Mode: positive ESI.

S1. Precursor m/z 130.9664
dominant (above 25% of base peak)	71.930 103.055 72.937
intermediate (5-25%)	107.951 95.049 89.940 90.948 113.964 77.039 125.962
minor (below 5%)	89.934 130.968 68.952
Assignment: Likely inorganic or metal-containing ion. Observed at 543 s.

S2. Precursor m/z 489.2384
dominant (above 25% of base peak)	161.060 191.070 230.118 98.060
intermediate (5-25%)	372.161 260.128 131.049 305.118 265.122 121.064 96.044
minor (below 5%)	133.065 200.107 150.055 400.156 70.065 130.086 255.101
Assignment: Tentative composition C29H33N2O5+. Observed at 543 s.
Assigned peaks: m/z 96.044 C5H6NO+ | m/z 98.060 C5H8NO+ | m/z 121.064 C8H9O+ | m/z 131.049 C9H7O+ | m/z 133.065 C9H9O+ | m/z 161.060 C10H9O2+ | m/z 191.070 C11H11O3+ | m/z 200.107 C13H14NO+ | m/z 230.118 C14H16NO2+ | m/z 260.128 C15H18NO3+ | m/z 265.122 C18H17O2+ | m/z 372.161 C27H20N2+•

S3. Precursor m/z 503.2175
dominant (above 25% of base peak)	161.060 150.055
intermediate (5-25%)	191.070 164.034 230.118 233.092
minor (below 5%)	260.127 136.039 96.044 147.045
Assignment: Tentative composition C29H31N2O6+. Observed at 544 s.
Assigned peaks: m/z 136.039 C7H6NO2+ | m/z 150.055 C8H8NO2+ | m/z 161.060 C10H9O2+ | m/z 164.034 C8H6NO3+ | m/z 191.070 C11H11O3+ | m/z 230.118 C14H16NO2+ | m/z 233.092 C12H13N2O3+ | m/z 260.127 C15H18NO3+

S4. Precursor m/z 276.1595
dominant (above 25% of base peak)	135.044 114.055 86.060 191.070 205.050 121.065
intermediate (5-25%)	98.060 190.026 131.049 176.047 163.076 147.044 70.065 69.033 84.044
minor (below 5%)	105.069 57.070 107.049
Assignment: Ion C16H22NO3+, likely [M+H]+ of C16H21NO3; structure open. Observed at 544 s.
Assigned peaks: m/z 57.070 C4H9+ | m/z 69.033 C4H5O+ | m/z 70.065 C4H8N+ | m/z 84.044 C4H6NO+ | m/z 86.060 C4H8NO+ | m/z 98.060 C5H8NO+ | m/z 105.069 C8H9+ | m/z 107.049 C7H7O+ | m/z 114.055 C5H8NO2+ | m/z 121.065 C8H9O+ | m/z 131.049 C9H7O+ | m/z 135.044 C8H7O2+ | m/z 147.044 C9H7O2+ | m/z 163.076 C10H11O2+ | m/z 191.070 C11H11O3+ (C5H11N lost)

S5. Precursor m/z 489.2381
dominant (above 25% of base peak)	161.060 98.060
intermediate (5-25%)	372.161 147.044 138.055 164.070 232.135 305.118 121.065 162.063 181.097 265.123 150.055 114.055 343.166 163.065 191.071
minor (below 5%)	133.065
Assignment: Tentative composition C29H33N2O5+. Another ion of the same compound would help confirm this. Observed at 546 s.
Assigned peaks: m/z 98.060 C5H8NO+ | m/z 114.055 C5H8NO2+ | m/z 121.065 C8H9O+ | m/z 133.065 C9H9O+ | m/z 138.055 C7H8NO2+ | m/z 147.044 C9H7O2+ | m/z 150.055 C8H8NO2+ | m/z 161.060 C10H9O2+ | m/z 164.070 C9H10NO2+ | m/z 181.097 C9H13N2O2+ | m/z 191.071 C11H11O3+ | m/z 305.118 C20H17O3+ | m/z 343.166 C19H23N2O4+ | m/z 372.161 C27H20N2+•

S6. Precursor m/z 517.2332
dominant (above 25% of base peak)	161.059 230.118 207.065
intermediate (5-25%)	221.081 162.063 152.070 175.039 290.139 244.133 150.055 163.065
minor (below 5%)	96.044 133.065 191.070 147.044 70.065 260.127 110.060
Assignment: Tentative composition C30H33N2O6+. A better scan would help confirm this. Observed at 548 s.
Assigned peaks: m/z 96.044 C5H6NO+ | m/z 150.055 C8H8NO2+ | m/z 152.070 C8H10NO2+ | m/z 161.059 C10H9O2+ | m/z 175.039 C10H7O3+ | m/z 207.065 C11H11O4+ | m/z 221.081 C12H13O4+ | m/z 230.118 C14H16NO2+ | m/z 244.133 C15H18NO2+ | m/z 290.139 C16H20NO4+

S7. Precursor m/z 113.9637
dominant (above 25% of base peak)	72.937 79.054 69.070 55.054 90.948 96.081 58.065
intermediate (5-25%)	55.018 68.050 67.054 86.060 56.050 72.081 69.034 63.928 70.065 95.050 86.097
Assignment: Unassigned. Observed at 549 s.

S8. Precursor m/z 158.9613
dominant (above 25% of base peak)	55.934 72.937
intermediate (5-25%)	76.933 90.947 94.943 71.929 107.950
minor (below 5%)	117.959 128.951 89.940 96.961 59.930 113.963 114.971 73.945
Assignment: Likely inorganic or metal-containing ion. Observed at 549 s.

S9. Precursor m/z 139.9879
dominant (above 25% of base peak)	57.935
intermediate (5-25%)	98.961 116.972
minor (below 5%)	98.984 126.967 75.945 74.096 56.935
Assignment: Likely inorganic or metal-containing ion. Observed at 550 s.

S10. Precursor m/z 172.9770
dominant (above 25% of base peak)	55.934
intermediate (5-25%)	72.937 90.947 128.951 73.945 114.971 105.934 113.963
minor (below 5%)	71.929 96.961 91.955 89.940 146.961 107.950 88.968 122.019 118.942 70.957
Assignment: Likely inorganic or metal-containing ion. Observed at 550 s.

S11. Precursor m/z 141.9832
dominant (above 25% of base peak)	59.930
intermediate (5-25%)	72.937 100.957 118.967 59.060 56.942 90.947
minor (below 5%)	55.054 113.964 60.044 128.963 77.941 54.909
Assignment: Likely inorganic or metal-containing ion. Observed at 550 s.

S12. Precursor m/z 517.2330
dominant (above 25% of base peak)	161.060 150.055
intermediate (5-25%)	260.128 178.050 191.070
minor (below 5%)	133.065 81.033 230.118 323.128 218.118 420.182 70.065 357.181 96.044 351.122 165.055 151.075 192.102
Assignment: Tentative composition C30H33N2O6+. Observed at 551 s.
Assigned peaks: m/z 81.033 C5H5O+ | m/z 133.065 C9H9O+ | m/z 150.055 C8H8NO2+ | m/z 161.060 C10H9O2+ | m/z 178.050 C9H8NO3+ | m/z 191.070 C11H11O3+ | m/z 260.128 C15H18NO3+

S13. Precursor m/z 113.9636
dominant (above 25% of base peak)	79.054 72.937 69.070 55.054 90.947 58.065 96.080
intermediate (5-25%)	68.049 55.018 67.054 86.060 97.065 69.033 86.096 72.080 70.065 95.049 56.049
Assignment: Unknown. Observed at 552 s.

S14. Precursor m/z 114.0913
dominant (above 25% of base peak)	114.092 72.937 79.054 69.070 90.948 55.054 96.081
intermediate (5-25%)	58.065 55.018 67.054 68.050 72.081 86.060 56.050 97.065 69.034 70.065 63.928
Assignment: Ion C6H12NO+, likely [M+H]+ of C6H11NO; structure open. Observed at 552 s.
Assigned peaks: m/z 55.018 C3H3O+ (C3H9N lost) | m/z 55.054 C4H7+ (C2H5NO lost) | m/z 56.050 C3H6N+ (C3H6O lost) | m/z 58.065 C3H8N+ (C3H4O lost) | m/z 67.054 C5H7+ (CH5NO lost) | m/z 68.050 C4H6N+ (C2H6O lost) | m/z 69.034 C4H5O+ (C2H7N lost) | m/z 69.070 C5H9+ (CH3NO lost) | m/z 70.065 C4H8N+ (C2H4O lost) | m/z 72.081 C4H10N+ (C2H2O lost) | m/z 79.054 C6H7+ (H2O + NH3 lost) | m/z 86.060 C4H8NO+ (C2H4 lost) | m/z 96.081 C6H10N+ (H2O lost) | m/z 97.065 C6H9O+ (NH3 lost) | m/z 114.092 C6H12NO+ (precursor)
Possible structures (probability): Caprolactam, OC1=NCCCCC1 as [M+H]+ 12% | Aminocaproic acid, NCCCCCC(=O)O as [M+H-H2O]+ 4% | Leucine, CC(C)CC(N)C(=O)O as [M+H-H2O]+ 4% | 3-iminohexan-2-one, CCCC(=N)C(C)=O as [M+H]+ 3% | none of these 77%

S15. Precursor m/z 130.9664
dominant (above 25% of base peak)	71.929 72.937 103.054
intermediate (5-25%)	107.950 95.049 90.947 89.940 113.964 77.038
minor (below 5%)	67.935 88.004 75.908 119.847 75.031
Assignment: Likely inorganic or metal-containing ion. Observed at 553 s.

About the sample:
Source: Piper
Instrument: Orbitrap ID-X
Preparation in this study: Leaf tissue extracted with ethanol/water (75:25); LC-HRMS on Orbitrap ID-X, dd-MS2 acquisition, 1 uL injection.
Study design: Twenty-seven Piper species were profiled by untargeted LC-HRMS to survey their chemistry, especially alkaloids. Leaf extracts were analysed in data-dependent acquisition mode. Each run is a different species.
Extract: ethanol/water 75:25
Material: leaf
Method: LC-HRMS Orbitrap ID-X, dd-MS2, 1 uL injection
Project: Piper Plants LC-HRMS Screening
Accession: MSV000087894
